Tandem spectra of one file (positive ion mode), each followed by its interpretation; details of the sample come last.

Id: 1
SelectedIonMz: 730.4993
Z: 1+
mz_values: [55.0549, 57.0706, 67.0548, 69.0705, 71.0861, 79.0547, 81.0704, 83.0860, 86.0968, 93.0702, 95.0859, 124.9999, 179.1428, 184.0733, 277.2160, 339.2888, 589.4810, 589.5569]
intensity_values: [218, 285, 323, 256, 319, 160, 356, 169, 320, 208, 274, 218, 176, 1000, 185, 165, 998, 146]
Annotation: Tentative composition C39H73NO9P+. Another ion of the same compound would help confirm this. Confidence 0.67. Observed at 207 s.
Peak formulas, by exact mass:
- 55.0549: C4H7+
- 57.0706: C4H9+
- 67.0548: C5H7+
- 69.0705: C5H9+
- 71.0861: C5H11+
- 79.0547: C6H7+
- 81.0704: C6H9+
- 83.0860: C6H11+
- 86.0968: C5H12N+
- 93.0702: C7H9+
- 95.0859: C7H11+
- 124.9999: C2H6O4P+
- 179.1428: C12H19O+
- 184.0733: C5H15NO4P+
- 277.2160: C18H29O2+
- 339.2888: C21H39O3+

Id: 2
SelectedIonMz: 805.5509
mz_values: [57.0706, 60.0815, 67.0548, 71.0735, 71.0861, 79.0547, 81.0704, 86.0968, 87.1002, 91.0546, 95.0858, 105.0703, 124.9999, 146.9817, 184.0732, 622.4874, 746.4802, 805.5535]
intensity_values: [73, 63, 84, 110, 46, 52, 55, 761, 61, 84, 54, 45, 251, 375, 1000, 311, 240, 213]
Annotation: Losses from the precursor: C3H9N to 746.4802. Low-mass fragments fit 95.0858 C7H11+, 91.0546 C7H7+, 86.0968 C5H12N+, 81.0704 C6H9+, 79.0547 C6H7+, 67.0548 C5H7+, 60.0815 C3H10N+, 57.0706 C4H9+. Observed at 231 s.

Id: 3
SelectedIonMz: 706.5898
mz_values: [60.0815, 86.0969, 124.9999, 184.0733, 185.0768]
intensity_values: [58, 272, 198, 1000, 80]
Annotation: Low-mass fragments fit 86.0969 C5H12N+, 60.0815 C3H10N+. Observed at 233 s.

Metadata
Organism or sample type: Golden Syrian hamster
Instrument: Q Exactive Plus
Method: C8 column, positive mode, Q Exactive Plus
Material: liver
Health: infected with Leishmania donovani
Treatment: antibiotics
Study: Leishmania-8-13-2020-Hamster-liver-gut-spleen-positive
